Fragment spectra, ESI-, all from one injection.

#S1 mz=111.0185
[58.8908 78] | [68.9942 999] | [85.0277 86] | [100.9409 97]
Likely inorganic or metal-containing ion. This scan alone may not settle the call. It comes off at 3.8 min. Collision energy 35.

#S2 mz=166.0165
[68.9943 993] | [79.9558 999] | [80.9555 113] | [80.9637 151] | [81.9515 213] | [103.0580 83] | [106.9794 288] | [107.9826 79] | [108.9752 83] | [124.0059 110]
Likely inorganic or metal-containing ion. It comes off at 4.0 min. Collision energy 35.

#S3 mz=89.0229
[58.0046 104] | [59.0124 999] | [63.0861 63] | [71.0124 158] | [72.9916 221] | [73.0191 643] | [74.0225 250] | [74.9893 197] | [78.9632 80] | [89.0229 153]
Losses from the precursor: H2O to 71.0124, CH2O to 59.0124. It comes off at 4.3 min. Collision energy 35.

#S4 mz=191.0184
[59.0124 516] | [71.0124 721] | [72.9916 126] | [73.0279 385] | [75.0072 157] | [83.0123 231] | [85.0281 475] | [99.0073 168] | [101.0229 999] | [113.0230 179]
Composition C6H7O7-; not identified further. This scan alone may not settle the call. It comes off at 4.9 min. Collision energy 35.

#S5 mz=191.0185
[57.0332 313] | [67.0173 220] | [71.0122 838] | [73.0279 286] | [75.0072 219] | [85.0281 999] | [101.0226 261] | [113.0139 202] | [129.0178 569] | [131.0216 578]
Best ion formula, uncertain: C6H7O7-. This scan alone may not settle the call. Some main peaks are unassigned, so the spectrum may be mixed. It comes off at 5.3 min. Collision energy 35.

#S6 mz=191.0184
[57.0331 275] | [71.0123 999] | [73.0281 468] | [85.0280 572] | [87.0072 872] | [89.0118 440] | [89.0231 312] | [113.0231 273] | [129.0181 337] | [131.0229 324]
Composition C6H7O7-; not identified further. This scan alone may not settle the call. Some main peaks are unassigned, so the spectrum may be mixed. It comes off at 6.2 min. Collision energy 35.

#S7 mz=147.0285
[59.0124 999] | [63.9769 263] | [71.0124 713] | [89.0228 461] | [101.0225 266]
Best ion formula, uncertain: C5H7O5-. It comes off at 6.7 min. Collision energy 35.

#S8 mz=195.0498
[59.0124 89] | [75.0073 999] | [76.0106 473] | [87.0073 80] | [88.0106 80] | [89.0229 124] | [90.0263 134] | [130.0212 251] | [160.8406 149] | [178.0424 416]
Composition C6H11O7-; not identified further. This scan alone may not settle the call. Some main peaks are unassigned, so the spectrum may be mixed. It comes off at 6.8 min. Collision energy 35.

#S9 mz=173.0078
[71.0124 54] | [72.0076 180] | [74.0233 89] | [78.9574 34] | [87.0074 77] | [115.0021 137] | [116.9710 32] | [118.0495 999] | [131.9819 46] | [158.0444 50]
Composition C6H5O6-; not identified further. This scan alone may not settle the call. Some main peaks are unassigned, so the spectrum may be mixed. It comes off at 6.8 min. Collision energy 35.

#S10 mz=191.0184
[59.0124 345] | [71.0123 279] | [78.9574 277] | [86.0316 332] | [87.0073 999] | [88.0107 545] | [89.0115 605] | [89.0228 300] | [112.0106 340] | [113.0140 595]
Best ion formula, uncertain: C6H7O7-. Some main peaks are unassigned, so the spectrum may be mixed. It comes off at 7.4 min. Collision energy 35.

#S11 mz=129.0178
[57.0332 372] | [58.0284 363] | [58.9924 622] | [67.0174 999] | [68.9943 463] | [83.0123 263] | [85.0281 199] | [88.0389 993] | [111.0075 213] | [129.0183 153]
Losses from the precursor: H2O to 111.0075, CO2 to 85.0281, CH2O2 to 83.0123. It comes off at 8.2 min. Collision energy 35.

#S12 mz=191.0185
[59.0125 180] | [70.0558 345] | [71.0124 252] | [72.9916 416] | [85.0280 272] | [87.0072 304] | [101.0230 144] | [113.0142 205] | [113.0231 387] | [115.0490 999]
Best ion formula, uncertain: C6H7O7-. Some main peaks are unassigned, so the spectrum may be mixed. It comes off at 8.7 min. Collision energy 35.

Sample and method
Sample origin: Mus musculus
MS platform: Thermo Q Exactive Orbitrap
Study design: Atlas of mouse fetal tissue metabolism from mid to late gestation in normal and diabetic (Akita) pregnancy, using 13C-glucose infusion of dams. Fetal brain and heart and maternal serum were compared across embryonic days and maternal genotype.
Material: fetal brain
Time: embryonic day 15
Genotype: wild type dam
Health: normal pregnancy (euglycemic)
Treatment: 13C-glucose infusion of dam for 3 hours
Study: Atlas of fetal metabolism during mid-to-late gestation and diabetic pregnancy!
